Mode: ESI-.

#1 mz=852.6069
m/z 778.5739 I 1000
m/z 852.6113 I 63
Tentative composition C48H87NO9P-. tR 108 s. CE 30.
Assigned peaks: 778.5739: C45H81NO7P-; 852.6113: C48H87NO9P- (precursor)

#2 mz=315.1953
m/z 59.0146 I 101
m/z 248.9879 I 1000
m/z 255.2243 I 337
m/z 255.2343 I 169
Composition C20H27O3-; not identified further. A better scan would help confirm this. Much of the strong signal is not assigned to this ion. tR 108 s. CE 30.

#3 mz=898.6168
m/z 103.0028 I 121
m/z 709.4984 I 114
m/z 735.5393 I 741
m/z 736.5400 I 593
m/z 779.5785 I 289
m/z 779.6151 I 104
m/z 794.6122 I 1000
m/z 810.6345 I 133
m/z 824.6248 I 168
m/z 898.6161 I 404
Tentative composition C49H89NO11P-. This ion alone may not settle the call. tR 108 s. CE 30.

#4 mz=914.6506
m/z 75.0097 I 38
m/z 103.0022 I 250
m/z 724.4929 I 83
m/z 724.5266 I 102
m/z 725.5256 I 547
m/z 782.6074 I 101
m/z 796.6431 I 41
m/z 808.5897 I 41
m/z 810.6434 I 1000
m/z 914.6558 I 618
Tentative composition C50H93NO11P-. This ion alone may not settle the call. tR 109 s. CE 30.

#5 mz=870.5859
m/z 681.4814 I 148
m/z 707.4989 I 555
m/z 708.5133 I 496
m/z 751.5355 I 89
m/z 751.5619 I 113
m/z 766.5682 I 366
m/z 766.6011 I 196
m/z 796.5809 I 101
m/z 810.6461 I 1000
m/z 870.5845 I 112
Composition C47H85NO11P-; not identified further. This ion alone may not settle the call. tR 110 s. CE 30.
Assigned peaks: 707.4989: C41H72O7P-; 751.5619: C44H80O7P-; 796.5809: C45H83NO8P-; 870.5845: C47H85NO11P- (precursor)

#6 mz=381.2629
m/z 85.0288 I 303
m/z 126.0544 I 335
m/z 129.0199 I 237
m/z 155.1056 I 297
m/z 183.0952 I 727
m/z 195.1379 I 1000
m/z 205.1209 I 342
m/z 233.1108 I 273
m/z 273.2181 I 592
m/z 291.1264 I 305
Composition C22H37O5-; not identified further. A better scan would help confirm this. tR 111 s. CE 30.

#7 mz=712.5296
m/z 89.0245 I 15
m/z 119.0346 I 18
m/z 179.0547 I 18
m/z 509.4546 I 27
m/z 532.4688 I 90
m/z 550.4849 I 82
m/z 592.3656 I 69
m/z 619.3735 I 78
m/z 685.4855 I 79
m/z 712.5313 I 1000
Probably HexCer 34:2;O3, C40H75NO9, as [M-H]-. A better scan would help confirm this. tR 111 s. CE 30.
Assigned peaks: 89.0245: C3H5O3-; 119.0346: C4H7O4-; 179.0547: C6H11O6-; 509.4546: C32H61O4-; 532.4688: C34H62NO3-; 550.4849: C34H64NO4-; 712.5313: C40H74NO9- (precursor)

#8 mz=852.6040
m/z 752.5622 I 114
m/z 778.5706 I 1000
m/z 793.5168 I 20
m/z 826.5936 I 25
A weak lead: PC O-38:6, C46H82NO7P, [M+CH3COO]-. The selected precursor is its M+2 isotope peak. tR 112 s. CE 30.

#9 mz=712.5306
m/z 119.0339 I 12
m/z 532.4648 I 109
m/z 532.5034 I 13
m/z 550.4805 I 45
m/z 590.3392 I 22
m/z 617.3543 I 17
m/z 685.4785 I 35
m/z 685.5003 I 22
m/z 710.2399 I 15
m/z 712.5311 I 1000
Probably HexCer 34:2;O3, C40H75NO9, as [M-H]-. tR 112 s. CE 30.
Assigned peaks: 119.0339: C4H7O4-; 550.4805: C34H64NO4-; 712.5311: C40H74NO9- (precursor)

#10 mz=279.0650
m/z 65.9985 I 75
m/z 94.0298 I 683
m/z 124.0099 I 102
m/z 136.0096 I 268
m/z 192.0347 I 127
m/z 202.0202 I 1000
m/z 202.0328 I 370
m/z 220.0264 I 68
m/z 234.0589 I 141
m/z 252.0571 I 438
Tentative composition C9H15N2O6S-. tR 113 s. CE 30.
Assigned peaks: 65.9985: C3NO-; 94.0298: C5H4NO-; 192.0347: C6H10NO4S-; 202.0202: C7H8NO4S-; 220.0264: C7H10NO5S-; 252.0571: C8H14NO6S-

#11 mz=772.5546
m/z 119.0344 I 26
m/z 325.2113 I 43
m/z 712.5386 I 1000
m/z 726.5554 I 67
Tentative composition C42H78NO11-. tR 113 s. CE 30.
Assigned peaks: 712.5386: C40H74NO9-; 726.5554: C41H76NO9-

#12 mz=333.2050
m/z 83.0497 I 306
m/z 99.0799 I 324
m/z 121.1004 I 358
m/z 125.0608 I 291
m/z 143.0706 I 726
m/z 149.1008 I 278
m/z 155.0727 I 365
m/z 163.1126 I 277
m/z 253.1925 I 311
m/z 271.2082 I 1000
Tentative composition C20H29O4-. tR 113 s. CE 30.
Assigned peaks: 83.0497: C5H7O-; 99.0799: C6H11O-; 121.1004: C9H13-; 125.0608: C7H9O2-; 143.0706: C7H11O3-; 155.0727: C8H11O3-; 163.1126: C11H15O-; 271.2082: C19H27O-

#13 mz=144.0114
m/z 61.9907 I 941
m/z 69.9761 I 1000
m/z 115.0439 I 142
Tentative composition C5H6NO2S-. This ion alone may not settle the call. tR 115 s. CE 30.

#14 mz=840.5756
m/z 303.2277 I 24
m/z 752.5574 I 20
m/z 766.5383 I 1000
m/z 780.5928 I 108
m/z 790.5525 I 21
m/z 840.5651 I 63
C46H83NO10P-; most likely C44H80NO8P as [M+CH3COO]-. No structure assigned. Likely class: Glycerophospholipids. A better scan would help confirm this. tR 116 s. CE 30.
Assigned peaks: 766.5383: C43H77NO8P-

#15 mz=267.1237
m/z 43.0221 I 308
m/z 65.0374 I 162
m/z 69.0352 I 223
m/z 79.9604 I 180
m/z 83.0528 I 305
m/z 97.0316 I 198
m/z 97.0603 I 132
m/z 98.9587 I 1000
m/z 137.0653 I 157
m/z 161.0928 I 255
Composition C14H19O5-; not identified further. This ion alone may not settle the call. Much of the strong signal is not assigned to this ion. tR 116 s. CE 30.

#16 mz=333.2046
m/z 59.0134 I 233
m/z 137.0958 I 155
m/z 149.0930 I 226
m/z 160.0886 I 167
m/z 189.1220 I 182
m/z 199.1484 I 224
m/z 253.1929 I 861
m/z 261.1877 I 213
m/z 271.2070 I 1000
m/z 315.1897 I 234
Tentative composition C20H29O4-. tR 117 s. CE 30.
Assigned peaks: 59.0134: C2H3O2-; 137.0958: C9H13O-; 199.1484: C15H19-; 261.1877: C17H25O2-; 271.2070: C19H27O-

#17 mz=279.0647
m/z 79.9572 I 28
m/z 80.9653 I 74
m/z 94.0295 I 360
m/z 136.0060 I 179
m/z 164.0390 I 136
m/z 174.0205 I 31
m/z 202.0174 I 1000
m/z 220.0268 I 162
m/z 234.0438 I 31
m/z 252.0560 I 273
Tentative composition C9H15N2O6S-. tR 118 s. CE 30.
Assigned peaks: 80.9653: HO3S-; 94.0295: C5H4NO-; 136.0060: C3H6NO3S-; 164.0390: C5H10NO3S-; 202.0174: C7H8NO4S-; 220.0268: C7H10NO5S-; 252.0560: C8H14NO6S-

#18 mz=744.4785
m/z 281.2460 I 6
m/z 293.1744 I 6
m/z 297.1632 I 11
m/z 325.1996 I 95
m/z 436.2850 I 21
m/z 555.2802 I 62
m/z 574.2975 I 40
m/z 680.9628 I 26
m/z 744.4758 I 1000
C39H71NO10P-; most likely C39H72NO10P as [M-H]-. No structure assigned. Likely class: Glycerophospholipids. A better scan would help confirm this. tR 123 s. CE 30.
Assigned peaks: 281.2460: C18H33O2-; 293.1744: C17H25O4-; 436.2850: C21H43NO6P-; 744.4758: C39H71NO10P- (precursor)
Candidates for C39H72NO10P [M-H]-, with the chance of each: CCCCCCCCCCCCCCC=COCC(COP(=O)(O)OCCN)OC(=O)CC=CCC1C(O)CC(O)C1C=CC(O)CCCCC: 0.36; CCCCCCCCCCCCCCC=COC(COC(=O)CC=CCC1C(O)CC(O)C1C=CC(O)CCCCC)COP(=O)(O)OCCN: 0.33; none of these: 0.31

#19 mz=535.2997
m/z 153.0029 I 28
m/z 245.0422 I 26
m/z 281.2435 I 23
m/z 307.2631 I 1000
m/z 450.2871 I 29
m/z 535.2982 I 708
A weak lead: LPG 20:2, C26H49O9P, [M-H]-. tR 125 s. CE 30.
Assigned peaks: 307.2631: C20H35O2-; 535.2982: C26H48O9P- (precursor)

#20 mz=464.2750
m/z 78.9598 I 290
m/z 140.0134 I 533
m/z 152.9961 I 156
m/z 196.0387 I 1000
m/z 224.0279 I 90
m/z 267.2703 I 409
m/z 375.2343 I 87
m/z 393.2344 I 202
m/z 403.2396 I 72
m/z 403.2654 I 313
A weak lead: LPE 17:1, C22H44NO7P, [M-H]-. A better scan would help confirm this. tR 128 s. CE 30.
Assigned peaks: 78.9598: O3P-; 152.9961: C3H6O5P-; 267.2703: C18H35O-

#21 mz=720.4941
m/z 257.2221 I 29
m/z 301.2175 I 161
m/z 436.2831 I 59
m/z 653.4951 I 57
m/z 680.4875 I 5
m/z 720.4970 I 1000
Probably PE O-36:6, C41H72NO7P, as [M-H]-. tR 128 s. CE 30.
Assigned peaks: 301.2175: C20H29O2-; 436.2831: C21H43NO6P-; 653.4951: C38H70O6P-; 720.4970: C41H71NO7P- (precursor)

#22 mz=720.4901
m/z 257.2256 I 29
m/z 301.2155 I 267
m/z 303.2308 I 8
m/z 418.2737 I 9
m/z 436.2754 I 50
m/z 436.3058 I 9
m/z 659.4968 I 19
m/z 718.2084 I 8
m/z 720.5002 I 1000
A weak lead: PE O-36:6, C41H72NO7P, [M-H]-. tR 130 s. CE 30.
Assigned peaks: 257.2256: C19H29-; 301.2155: C20H29O2-; 720.5002: C41H71NO7P- (precursor)

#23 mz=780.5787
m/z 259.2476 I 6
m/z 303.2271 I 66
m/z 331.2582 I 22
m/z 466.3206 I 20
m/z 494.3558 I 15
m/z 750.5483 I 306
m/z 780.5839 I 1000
Probably PE O-40:5, C45H82NO7P, as [M-H]-. The selected precursor is its M+2 isotope peak. tR 130 s. CE 30.

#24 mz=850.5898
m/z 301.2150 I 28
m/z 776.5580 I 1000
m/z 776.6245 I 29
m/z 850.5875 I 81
Probably PC O-38:6, C46H82NO7P, as [M+CH3COO]-. A better scan would help confirm this. tR 130 s. CE 30.
Assigned peaks: 776.5580: C45H79NO7P-; 850.5875: C48H85NO9P- (precursor)

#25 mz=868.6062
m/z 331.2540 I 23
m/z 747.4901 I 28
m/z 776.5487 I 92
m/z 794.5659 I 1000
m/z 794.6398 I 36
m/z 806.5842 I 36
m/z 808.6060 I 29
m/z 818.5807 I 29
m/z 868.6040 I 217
Tentative composition C48H87NO10P-. tR 130 s. CE 30.
Assigned peaks: 776.5487: C41H79NO10P-; 794.5659: C45H81NO8P-; 868.6040: C48H87NO10P- (precursor)

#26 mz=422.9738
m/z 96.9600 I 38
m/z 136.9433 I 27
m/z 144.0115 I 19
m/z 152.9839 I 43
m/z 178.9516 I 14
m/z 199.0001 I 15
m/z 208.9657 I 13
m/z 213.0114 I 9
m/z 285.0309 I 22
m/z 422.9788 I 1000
Likely inorganic or metal-containing ion. A better scan would help confirm this. tR 130 s. CE 30.

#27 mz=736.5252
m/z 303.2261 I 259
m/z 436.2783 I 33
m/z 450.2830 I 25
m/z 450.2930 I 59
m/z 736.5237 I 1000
C42H75NO7P-; most likely C42H76NO7P as [M-H]-. No structure assigned. Likely class: Glycerophospholipids. tR 130 s. CE 30.
Assigned peaks: 436.2783: C21H43NO6P-; 736.5237: C42H75NO7P- (precursor)

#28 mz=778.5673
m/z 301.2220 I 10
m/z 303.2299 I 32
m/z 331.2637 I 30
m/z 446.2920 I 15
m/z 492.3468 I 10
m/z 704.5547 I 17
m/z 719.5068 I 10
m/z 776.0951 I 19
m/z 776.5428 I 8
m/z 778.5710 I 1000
C45H81NO7P-; most likely C45H82NO7P as [M-H]-. No structure assigned. Likely class: Glycerophospholipids. A better scan would help confirm this. tR 130 s. CE 30.
Assigned peaks: 303.2299: C20H31O2-; 331.2637: C22H35O2-; 492.3468: C25H51NO6P-; 719.5068: C42H72O7P-; 778.5710: C45H81NO7P- (precursor)

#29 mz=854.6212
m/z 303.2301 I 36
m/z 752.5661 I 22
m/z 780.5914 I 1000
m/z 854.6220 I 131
C48H89NO9P-; most likely C46H86NO7P as [M+CH3COO]-. No structure assigned. Likely class: Glycerophospholipids. A better scan would help confirm this. tR 130 s. CE 30.

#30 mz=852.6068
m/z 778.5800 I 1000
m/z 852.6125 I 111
Tentative composition C48H87NO9P-. tR 131 s. CE 30.

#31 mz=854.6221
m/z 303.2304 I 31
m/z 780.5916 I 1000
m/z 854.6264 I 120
C48H89NO9P-; most likely C46H86NO7P as [M+CH3COO]-. No structure assigned. Likely class: Glycerophospholipids. A better scan would help confirm this. tR 132 s. CE 30.

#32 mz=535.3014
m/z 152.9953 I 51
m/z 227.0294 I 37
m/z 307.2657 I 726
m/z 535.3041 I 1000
Probably LPG 20:2, C26H49O9P, as [M-H]-. A better scan would help confirm this. tR 133 s. CE 30.
Assigned peaks: 152.9953: C3H6O5P-; 307.2657: C20H35O2-; 535.3041: C26H48O9P- (precursor)

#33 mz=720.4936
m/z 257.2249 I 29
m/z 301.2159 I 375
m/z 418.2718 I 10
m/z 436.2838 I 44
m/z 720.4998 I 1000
A weak lead: PE O-36:6, C41H72NO7P, [M-H]-. tR 133 s. CE 30.
Assigned peaks: 257.2249: C19H29-; 301.2159: C20H29O2-; 436.2838: C21H43NO6P-; 720.4998: C41H71NO7P- (precursor)

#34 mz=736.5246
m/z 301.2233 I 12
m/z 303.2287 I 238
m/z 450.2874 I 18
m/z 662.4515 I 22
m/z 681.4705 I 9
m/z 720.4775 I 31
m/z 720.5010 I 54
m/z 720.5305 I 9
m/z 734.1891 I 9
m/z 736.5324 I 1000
Composition C42H75NO7P-; not identified further. tR 133 s. CE 30.

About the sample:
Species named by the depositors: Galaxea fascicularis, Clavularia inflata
Mass spectrometer: ABI Sciex 6600 TripleTOF
Treatment: heat stress (33 °C)
Method: HILIC, negative mode
Time: 72 h
Material: whole coral holobiont
Run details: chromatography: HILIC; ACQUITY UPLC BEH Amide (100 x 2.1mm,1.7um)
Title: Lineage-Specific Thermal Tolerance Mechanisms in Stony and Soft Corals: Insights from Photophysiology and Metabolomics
